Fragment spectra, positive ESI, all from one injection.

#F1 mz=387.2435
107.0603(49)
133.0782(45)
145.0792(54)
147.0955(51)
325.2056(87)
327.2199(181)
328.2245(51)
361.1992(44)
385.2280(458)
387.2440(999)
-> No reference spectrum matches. No confident formula. Low-mass fragments fit 107.0603 C6H7N2+. RT 346 s.

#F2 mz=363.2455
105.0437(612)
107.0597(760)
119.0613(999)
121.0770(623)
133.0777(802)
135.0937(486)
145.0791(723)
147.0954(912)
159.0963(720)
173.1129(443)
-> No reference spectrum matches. No confident formula. RT 333 s.

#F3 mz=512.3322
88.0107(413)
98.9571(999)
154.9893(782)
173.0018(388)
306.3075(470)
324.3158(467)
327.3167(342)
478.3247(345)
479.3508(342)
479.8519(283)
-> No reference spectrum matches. No confident formula. RT 368 s.

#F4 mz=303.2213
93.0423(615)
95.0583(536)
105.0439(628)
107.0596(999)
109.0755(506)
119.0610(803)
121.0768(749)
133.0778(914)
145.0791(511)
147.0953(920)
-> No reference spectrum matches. No confident formula. RT 375 s.

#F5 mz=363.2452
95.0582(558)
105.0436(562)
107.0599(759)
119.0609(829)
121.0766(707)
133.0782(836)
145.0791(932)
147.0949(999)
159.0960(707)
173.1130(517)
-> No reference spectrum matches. No confident formula. Low-mass fragments fit 119.0609 C7H7N2+, 107.0599 C6H7N2+. RT 370 s.

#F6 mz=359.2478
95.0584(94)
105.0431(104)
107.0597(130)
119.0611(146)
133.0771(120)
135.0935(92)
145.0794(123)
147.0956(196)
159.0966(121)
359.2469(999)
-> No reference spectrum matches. No confident formula. RT 373 s.

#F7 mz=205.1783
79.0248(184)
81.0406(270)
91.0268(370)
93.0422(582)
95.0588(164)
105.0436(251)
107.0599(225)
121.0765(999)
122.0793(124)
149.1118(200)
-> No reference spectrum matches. No confident formula. RT 348 s.

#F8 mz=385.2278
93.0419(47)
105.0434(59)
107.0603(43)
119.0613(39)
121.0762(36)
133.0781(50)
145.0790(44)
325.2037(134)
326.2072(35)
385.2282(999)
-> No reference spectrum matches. No confident formula. Low-mass fragments fit 107.0603 C6H7N2+. RT 368 s.

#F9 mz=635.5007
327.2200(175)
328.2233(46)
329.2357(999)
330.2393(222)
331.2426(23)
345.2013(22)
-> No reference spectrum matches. Formula candidates: C37H67N2O6+, score 0.65. RT 356 s.

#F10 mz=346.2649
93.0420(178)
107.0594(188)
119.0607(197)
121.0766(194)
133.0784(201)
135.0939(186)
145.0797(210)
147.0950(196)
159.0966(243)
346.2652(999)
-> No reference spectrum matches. No confident formula. Low-mass fragments fit 119.0607 C7H7N2+. RT 371 s.

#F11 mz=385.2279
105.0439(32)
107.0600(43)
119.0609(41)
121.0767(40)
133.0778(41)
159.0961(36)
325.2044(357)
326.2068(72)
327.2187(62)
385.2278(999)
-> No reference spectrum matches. No confident formula. Low-mass fragments fit 119.0609 C7H7N2+, 107.0600 C6H7N2+. RT 335 s.

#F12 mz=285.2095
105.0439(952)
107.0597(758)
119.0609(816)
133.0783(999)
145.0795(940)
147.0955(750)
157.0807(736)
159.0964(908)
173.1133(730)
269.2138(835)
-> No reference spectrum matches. No confident formula. Low-mass fragments fit 119.0609 C7H7N2+. RT 360 s.

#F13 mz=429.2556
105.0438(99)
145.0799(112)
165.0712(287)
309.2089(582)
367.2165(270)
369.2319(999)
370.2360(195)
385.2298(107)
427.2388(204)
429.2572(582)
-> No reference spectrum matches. No confident formula. RT 332 s.

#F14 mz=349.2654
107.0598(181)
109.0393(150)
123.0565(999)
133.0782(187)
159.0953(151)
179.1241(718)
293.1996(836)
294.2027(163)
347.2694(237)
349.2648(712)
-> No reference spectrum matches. No confident formula. Low-mass fragments fit 109.0393 C5H5N2O+, 107.0598 C6H7N2+. RT 376 s.

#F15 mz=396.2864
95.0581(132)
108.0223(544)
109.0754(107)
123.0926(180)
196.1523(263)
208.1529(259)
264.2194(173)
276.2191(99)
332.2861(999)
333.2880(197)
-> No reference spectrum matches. No confident formula. RT 365 s.

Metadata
Source: Sarcophyton glaucum
Instrument: maXis
Extract: dichloromethane-methanol (1:1)
Setting: marine, 5-30 m depth
Method: C18 reverse phase, ESI positive, maXis
Material: soft coral, dried
Project: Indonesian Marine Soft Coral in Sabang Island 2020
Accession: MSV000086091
